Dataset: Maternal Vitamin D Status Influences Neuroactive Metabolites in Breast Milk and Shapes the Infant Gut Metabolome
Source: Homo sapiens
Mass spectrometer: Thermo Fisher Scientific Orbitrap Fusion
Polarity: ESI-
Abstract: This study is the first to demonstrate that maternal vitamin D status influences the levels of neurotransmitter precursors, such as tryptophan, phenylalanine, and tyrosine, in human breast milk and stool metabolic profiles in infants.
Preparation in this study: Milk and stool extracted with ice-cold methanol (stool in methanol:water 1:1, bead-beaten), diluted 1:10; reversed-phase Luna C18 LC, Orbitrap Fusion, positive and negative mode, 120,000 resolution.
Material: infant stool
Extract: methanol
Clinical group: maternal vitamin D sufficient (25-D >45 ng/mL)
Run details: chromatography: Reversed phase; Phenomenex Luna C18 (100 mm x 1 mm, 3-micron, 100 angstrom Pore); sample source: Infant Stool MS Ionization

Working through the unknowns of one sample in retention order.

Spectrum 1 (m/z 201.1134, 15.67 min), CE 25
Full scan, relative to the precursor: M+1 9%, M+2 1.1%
59.8907, 31; 105.0015, 27; 111.0813, 37 C7H11O-; 139.1126, 739 C9H15O-; 157.1233, 40 C9H17O2-; 183.1026, 196 C10H15O3-;
201.1134, 1000 C10H17O4- (precursor)
Call: Likely Sebacic acid, O=C(O)CCCCCCCCC(=O)O (C10H18O4, [M-H]-). Estimated probability 0.81.
Candidates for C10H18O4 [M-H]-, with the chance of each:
- 0.81 Sebacic acid, O=C(O)CCCCCCCCC(=O)O
- 0.19 something else

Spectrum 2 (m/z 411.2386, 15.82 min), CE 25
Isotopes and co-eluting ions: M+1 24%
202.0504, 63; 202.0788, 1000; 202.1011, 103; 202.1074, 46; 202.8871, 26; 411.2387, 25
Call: Tentative composition C22H35O7-. Estimated probability 0.59.

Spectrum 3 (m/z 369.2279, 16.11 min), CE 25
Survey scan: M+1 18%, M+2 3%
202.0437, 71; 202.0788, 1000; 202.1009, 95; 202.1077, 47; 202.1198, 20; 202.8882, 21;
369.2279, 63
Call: Candidate ion formulas, none certain: C20H33O6- (35% of fragment height). Top candidate: [M-H]- of C20H34O6. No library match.
